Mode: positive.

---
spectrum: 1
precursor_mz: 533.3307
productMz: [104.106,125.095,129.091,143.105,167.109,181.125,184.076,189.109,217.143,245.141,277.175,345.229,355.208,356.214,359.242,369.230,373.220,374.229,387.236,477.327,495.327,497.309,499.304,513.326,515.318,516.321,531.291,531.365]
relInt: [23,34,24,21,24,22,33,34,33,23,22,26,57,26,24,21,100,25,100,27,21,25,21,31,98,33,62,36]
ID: Mass differences fit 2 H2O to 497.309. By mass alone: 129.091 C7H13O2+. Retention 5.1 min.

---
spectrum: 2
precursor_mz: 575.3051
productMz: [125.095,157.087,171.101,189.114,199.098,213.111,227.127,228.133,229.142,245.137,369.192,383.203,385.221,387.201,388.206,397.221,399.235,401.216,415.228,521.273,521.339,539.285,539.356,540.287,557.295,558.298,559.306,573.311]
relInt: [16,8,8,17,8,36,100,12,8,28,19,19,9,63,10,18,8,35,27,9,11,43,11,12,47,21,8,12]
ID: Ion formula probably C28H47O12+. Retention 5.1 min.
Peak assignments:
- 557.295: C28H45O11+ (H2O lost)
- 539.285: C28H43O10+ (2 H2O lost)
- 521.273: C28H41O9+ (3 H2O lost)
- 401.216: C20H33O8+ (C8H14O4 lost)
- 397.221: C21H33O7+ (C7H14O5 lost)
- 387.201: C19H31O8+ (C9H16O4 lost)
- 385.221: C20H33O7+ (C8H14O5 lost)
- 369.192: C19H29O7+
- 227.127: C12H19O4+
- 171.101: C9H15O3+
- 125.095: C8H13O+

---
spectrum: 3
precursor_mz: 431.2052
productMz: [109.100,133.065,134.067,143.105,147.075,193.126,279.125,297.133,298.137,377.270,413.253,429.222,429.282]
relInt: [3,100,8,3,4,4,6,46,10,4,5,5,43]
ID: Ion formula probably C24H31O7+. This scan alone may not settle the call. Retention 5.1 min.
Peak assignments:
- 297.133: C15H21O6+ (C9H10O lost)
- 133.065: C9H9O+

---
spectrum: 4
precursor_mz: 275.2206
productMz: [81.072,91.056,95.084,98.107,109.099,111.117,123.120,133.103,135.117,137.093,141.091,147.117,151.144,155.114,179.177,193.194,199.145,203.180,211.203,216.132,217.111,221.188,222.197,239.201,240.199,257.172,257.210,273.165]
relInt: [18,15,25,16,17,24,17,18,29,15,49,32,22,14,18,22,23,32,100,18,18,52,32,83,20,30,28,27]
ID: Ion formula C15H31O4+; adduct and structure open. This scan alone may not settle the call. Retention 5.2 min.

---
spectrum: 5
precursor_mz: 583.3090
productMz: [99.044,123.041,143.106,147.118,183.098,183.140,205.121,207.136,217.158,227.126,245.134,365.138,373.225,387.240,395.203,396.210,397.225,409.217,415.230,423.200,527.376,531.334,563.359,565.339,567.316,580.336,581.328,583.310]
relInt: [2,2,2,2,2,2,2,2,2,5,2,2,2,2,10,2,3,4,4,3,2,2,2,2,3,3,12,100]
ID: Ion formula C28H48NaO11+; adduct and structure open. This ion alone may not settle the call. Retention 5.2 min.

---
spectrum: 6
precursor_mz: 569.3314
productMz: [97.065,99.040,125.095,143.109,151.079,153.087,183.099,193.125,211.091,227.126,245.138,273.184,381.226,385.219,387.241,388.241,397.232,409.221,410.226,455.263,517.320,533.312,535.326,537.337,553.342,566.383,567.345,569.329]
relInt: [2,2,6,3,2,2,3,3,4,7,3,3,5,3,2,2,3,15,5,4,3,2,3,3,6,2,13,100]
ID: Ion formula probably C28H50NaO10+. This ion alone may not settle the call. Retention 5.3 min.

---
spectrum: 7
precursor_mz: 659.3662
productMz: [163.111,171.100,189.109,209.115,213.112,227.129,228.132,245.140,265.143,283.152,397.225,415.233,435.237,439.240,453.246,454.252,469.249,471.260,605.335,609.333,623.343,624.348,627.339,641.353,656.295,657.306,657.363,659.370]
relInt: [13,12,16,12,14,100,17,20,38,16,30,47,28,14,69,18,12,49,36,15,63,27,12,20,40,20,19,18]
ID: Mass differences fit CH4O to 627.339, 2 H2O to 623.343, 3 H2O to 605.335. Retention 5.3 min.

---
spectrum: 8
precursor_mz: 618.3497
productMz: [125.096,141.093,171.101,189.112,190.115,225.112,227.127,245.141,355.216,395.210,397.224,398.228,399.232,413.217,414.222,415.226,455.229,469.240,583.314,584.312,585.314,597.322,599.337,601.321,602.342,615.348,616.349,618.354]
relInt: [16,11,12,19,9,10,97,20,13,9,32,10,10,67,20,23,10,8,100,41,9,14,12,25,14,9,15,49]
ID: Mass differences fit H2O + NH3 to 583.314. By mass alone: 125.096 C8H13O+. Retention 5.4 min.

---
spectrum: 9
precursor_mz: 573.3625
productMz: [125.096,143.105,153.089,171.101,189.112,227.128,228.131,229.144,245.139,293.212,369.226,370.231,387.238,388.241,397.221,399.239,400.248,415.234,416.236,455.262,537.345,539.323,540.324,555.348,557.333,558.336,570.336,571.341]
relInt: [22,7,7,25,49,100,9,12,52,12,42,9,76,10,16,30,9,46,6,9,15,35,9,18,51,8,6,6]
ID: Likely formula C30H52O10 ([M+H]+, ion C30H53O10+). This ion alone may not settle the call. Retention 5.4 min.
Peak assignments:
- 557.333: C29H49O10+ (CH4 lost)
- 539.323: C29H47O9+ (CH6O lost)
- 455.262: C24H39O8+ (C6H14O2 lost)
- 397.221: C21H33O7+ (C9H20O3 lost)
- 387.238: C20H35O7+ (C10H18O3 lost)
- 369.226: C20H33O6+
- 245.139: C12H21O5+
- 229.144: C12H21O4+
- 227.128: C12H19O4+
- 189.112: C9H17O4+
- 171.101: C9H15O3+
- 125.096: C8H13O+

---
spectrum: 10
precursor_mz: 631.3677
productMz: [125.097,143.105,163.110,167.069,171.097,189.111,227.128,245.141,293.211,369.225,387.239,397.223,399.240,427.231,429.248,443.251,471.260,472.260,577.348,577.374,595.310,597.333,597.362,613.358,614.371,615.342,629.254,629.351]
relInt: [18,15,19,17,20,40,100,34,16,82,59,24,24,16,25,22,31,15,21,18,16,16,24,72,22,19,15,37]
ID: Ion formula probably C32H55O12+. The call may need more than this one scan. Retention 5.4 min.

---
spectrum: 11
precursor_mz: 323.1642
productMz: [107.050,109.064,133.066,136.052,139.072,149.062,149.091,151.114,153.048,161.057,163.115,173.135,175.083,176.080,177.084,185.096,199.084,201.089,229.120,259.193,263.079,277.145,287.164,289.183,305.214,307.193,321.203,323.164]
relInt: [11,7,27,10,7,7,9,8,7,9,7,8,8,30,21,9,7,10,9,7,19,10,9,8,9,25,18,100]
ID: Ion formula C21H23O3+; adduct and structure open. This scan alone may not settle the call. Retention 5.5 min.

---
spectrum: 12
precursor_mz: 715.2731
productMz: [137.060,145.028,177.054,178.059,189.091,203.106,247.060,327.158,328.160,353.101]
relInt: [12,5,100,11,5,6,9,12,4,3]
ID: Likely COc1cc(C=CC(=O)OCC(Cc2ccc(O)c(OC)c2)C(COC(=O)C=Cc2ccc(O)c(OC)c2)Cc2ccc(O)c(OC)c2)ccc1O (C40H42O12, [M+H]+). Likely class: Dibenzylbutane lignans. Retention 5.5 min.
Ranked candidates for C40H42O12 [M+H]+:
- COc1cc(C=CC(=O)OCC(Cc2ccc(O)c(OC)c2)C(COC(=O)C=Cc2ccc(O)c(OC)c2)Cc2ccc(O)c(OC)c2)ccc1O: 0.72
- COc1ccc(C=CC(=O)OCC(Cc2ccc(O)c(OC)c2)C(COC(=O)C=Cc2ccc(O)c(OC)c2)Cc2ccc(O)c(OC)c2)cc1O: 0.04
- other: 0.24
Peak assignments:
- 327.158: C20H23O4+
- 247.060: C13H11O5+
- 203.106: C13H15O2+
- 189.091: C12H13O2+
- 177.054: C10H9O3+ feruloyl acylium
- 145.028: C9H5O2+
- 137.060: C8H9O2+ (*Cc1ccc(O)c(OC)c1)

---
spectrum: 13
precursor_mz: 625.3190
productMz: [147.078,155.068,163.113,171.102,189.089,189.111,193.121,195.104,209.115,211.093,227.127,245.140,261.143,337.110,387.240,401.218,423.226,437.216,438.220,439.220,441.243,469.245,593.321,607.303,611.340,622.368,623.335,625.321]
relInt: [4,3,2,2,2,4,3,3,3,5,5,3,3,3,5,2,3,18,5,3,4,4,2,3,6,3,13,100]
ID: Ion formula C30H50NaO12+; adduct and structure open. This scan alone may not settle the call. Retention 5.5 min.

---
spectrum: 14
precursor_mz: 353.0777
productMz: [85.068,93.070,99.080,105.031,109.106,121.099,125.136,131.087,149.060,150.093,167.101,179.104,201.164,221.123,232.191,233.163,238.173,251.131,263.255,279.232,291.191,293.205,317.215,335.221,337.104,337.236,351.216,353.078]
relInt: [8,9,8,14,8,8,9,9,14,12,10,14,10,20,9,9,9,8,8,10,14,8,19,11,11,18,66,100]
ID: By mass alone: 99.080 C6H11O+, 93.070 C7H9+. Retention 5.6 min.

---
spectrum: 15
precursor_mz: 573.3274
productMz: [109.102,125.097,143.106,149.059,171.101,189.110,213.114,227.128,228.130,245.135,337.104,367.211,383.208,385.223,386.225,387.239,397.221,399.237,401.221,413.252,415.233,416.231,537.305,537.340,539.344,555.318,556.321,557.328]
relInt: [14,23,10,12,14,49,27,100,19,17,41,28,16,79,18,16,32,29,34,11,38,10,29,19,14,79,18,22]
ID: Mass differences fit H2O to 555.318. Retention 5.6 min.

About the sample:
Organism listed for the study: Homo sapiens
Mass spectrometer: maXis
Preparation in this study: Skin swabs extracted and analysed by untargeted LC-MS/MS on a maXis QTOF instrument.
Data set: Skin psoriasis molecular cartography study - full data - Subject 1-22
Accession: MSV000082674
